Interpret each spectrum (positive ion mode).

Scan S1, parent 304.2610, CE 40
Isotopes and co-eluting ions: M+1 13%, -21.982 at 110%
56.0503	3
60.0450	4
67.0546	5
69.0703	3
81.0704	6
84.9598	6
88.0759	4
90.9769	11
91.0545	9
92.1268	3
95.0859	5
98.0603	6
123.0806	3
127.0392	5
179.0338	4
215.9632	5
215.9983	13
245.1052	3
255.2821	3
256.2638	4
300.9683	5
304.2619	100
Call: Ion formula C18H35NNaO+; adduct and structure open. Another ion of the same compound would help confirm this. Retention 7.4 min.

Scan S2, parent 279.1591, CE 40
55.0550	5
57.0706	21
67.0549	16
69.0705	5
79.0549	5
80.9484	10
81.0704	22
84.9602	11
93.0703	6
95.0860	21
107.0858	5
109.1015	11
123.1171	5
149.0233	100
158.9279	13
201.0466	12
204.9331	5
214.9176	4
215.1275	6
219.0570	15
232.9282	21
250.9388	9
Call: [M+H]+ of C16H22O4; a weak lead is Dibutyl phthalate, CCCCOC(=O)c1ccccc1C(=O)OCCCC or something close to it. Likely class: Benzene and substituted derivatives. Confidence 0.64. The spectrum may be mixed. Retention 7.4 min.
Assigned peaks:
55.0550 C4H7+
57.0706 C4H9+
67.0549 C5H7+
69.0705 C5H9+
79.0549 C6H7+
81.0704 C6H9+
93.0703 C7H9+
95.0860 C7H11+
107.0858 C8H11+
109.1015 C8H13+
123.1171 C9H15+
149.0233 C8H5O3+
215.1275 C11H19O4+
Chance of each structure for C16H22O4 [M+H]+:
0.64 Dibutyl phthalate, CCCCOC(=O)c1ccccc1C(=O)OCCCC
0.06 Diisobutyl phthalate, CC(C)COC(=O)c1ccccc1C(=O)OCC(C)C
0.30 something else

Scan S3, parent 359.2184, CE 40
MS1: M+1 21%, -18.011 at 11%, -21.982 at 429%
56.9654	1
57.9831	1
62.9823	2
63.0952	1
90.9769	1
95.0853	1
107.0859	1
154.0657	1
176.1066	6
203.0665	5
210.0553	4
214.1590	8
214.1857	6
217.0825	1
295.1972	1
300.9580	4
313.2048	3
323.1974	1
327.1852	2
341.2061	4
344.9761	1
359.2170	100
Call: Mass differences fit 2 H2O to 323.1974. Low-mass fragments fit 107.0859 C8H11+, 95.0853 C7H11+. Formula: undetermined. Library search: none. Retention 7.4 min.

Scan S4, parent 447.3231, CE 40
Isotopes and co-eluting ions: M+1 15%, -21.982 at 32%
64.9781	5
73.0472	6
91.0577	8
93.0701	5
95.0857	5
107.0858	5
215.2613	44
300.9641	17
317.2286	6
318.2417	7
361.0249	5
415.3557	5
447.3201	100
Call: Low-mass fragments fit 107.0858 C8H11+, 95.0857 C7H11+, 93.0701 C7H9+. Formula: undetermined. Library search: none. Retention 7.4 min.

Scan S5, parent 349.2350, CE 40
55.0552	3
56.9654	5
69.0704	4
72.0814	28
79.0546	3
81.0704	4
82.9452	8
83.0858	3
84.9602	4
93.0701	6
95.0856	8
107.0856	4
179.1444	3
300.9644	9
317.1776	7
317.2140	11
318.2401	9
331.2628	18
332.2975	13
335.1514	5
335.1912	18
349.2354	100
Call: Ion formula probably C19H34NaO4+. This scan alone may not settle the call. The spectrum may be mixed. Retention 7.4 min.

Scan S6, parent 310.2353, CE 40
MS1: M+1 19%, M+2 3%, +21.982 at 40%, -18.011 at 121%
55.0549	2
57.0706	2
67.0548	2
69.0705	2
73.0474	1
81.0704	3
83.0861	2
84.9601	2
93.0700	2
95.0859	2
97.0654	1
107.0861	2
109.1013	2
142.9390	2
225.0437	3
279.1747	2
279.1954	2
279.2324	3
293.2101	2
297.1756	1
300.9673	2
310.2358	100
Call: Mass differences fit NH3 to 293.2101. Low-mass fragments fit 109.1013 C8H13+, 107.0861 C8H11+, 97.0654 C6H9O+, 95.0859 C7H11+, 93.0700 C7H9+, 83.0861 C6H11+, 81.0704 C6H9+, 69.0705 C5H9+, 67.0548 C5H7+, 57.0706 C4H9+, 55.0549 C4H7+. Formula: undetermined. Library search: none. Retention 7.4 min.

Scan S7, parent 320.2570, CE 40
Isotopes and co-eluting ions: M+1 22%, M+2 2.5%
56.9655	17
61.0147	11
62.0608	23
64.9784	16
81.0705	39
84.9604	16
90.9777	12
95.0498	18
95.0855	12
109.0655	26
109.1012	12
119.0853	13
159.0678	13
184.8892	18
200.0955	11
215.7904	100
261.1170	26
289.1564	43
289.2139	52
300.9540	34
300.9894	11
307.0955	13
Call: Low-mass fragments fit 109.1012 C8H13+, 109.0655 C7H9O+, 95.0855 C7H11+, 95.0498 C6H7O+, 81.0705 C6H9+. Formula: undetermined. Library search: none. Retention 7.4 min.

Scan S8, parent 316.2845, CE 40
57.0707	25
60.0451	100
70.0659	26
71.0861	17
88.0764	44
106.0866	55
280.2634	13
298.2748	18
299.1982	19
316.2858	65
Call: C18H38NO3+; most likely C18H37NO3 as [M+H]+. No structure assigned. Confidence 0.83. The spectrum may be mixed. Retention 7.4 min.
Assigned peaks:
57.0707 C4H9+
60.0451 C2H6NO+
70.0659 C4H8N+
71.0861 C5H11+
88.0764 C4H10NO+
106.0866 C4H12NO2+
280.2634 C18H34NO+
298.2748 C18H36NO2+
316.2858 precursor
Chance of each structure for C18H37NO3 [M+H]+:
0.10 2-(hydroxymethyl)-5-tridecylpyrrolidine-3,4-diol, CCCCCCCCCCCCCC1NC(CO)C(O)C1O
0.90 something else

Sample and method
Organism or sample type: Triticum aestivum
Mass spectrometer: Thermo Q Exactive HF-X Orbitrap
Run details: extract: 80% methanol; method: positive polarity, C18; material: grain; strain: Zhoumai 22; cultivar: ZM22; sample source: wheat grains
Data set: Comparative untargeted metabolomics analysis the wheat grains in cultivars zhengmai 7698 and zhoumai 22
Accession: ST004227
